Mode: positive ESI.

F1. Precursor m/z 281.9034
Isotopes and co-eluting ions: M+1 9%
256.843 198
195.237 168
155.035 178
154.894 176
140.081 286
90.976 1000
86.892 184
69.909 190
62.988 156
Reads as inorganic or metal-containing ion. tR 566 s. Energy setting: 35.

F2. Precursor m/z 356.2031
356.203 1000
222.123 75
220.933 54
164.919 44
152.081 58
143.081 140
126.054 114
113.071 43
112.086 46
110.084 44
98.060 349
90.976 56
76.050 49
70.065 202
Not annotated. tR 566 s. Energy setting: 35.

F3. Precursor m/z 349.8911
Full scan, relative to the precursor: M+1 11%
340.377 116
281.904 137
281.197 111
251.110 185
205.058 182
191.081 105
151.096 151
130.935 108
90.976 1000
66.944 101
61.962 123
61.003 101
Reads as inorganic or metal-containing ion. A better scan would help confirm this. tR 566 s. Energy setting: 35.

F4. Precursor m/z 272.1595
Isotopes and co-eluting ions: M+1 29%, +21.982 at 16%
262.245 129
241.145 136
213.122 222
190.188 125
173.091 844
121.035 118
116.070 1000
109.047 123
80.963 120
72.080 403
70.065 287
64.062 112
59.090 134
[M+H]+ of C12H21N3O4; a weak lead is Val-Gly-Pro, CC(C)C(N)C(=O)NCC(=O)N1CCCC1C(=O)O or something close to it. Class: Polypeptides. tR 568 s. Energy setting: 35.
Structure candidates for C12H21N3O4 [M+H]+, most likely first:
- 56% Val-Gly-Pro, CC(C)C(N)C(=O)NCC(=O)N1CCCC1C(=O)O
- 44% other
Fragment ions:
- 213.122 = C10H17N2O3+ (loss of C2H5NO)
- 173.091 = C7H13N2O3+ (loss of C5H9NO)
- 116.070 = C5H10NO2+
- 72.080 = C4H10N+
- 70.065 = C4H8N+

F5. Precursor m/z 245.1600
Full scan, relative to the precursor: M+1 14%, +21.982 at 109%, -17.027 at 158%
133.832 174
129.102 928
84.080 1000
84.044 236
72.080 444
Tentative composition C10H21N4O3+. tR 569 s. Energy setting: 35.
Structure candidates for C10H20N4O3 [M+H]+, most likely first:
- 10% CCCC(N)C(=O)NCC(=O)NC(C)C(N)=O (in silico)
- 3% CC(NC(=O)C(NC(=O)CN)C(C)C)C(N)=O (in silico)
- 87% other
Fragment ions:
- 129.102 = C6H13N2O+
- 84.080 = C5H10N+
- 84.044 = C4H6NO+
- 72.080 = C4H10N+

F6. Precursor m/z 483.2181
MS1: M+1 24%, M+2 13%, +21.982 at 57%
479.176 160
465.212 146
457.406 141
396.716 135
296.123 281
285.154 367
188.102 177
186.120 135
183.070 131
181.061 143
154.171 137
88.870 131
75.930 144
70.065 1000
Tentative composition C20H31N6O8+. Another ion of the same compound would help confirm this. tR 570 s. Energy setting: 35.
Fragment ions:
- 296.123 = C13H18N3O5+
- 285.154 = C12H21N4O4+
- 188.102 = C7H14N3O3+
- 181.061 = C8H9N2O3+
- 70.065 = C4H8N+

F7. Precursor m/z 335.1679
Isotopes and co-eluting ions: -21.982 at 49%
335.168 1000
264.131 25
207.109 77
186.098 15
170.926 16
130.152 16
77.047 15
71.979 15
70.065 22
Tentative composition C14H24N4NaO4+. tR 571 s. Energy setting: 35.
Fragment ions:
- 335.168 = C14H24N4NaO4+ (precursor)
- 264.131 = C11H19N3NaO3+ (loss of C3H5NO)
- 207.109 = C9H16N2NaO2+
- 70.065 = C4H8N+

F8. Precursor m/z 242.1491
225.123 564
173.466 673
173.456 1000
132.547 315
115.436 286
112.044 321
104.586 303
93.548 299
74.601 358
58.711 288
Tentative composition C11H20N3O3+. A better scan would help confirm this. Much of the strong signal is not assigned to this ion. tR 572 s. Energy setting: 35.

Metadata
Organism: Homo sapiens
MS platform: Obitrap ID-X Tribrid
Sample: clinical group: deceased body donor; decomposition stage: Skeletonised; time: 834 days post-mortem; material: tibial bone; method: HILIC, positive ESI, metabolomics
Title: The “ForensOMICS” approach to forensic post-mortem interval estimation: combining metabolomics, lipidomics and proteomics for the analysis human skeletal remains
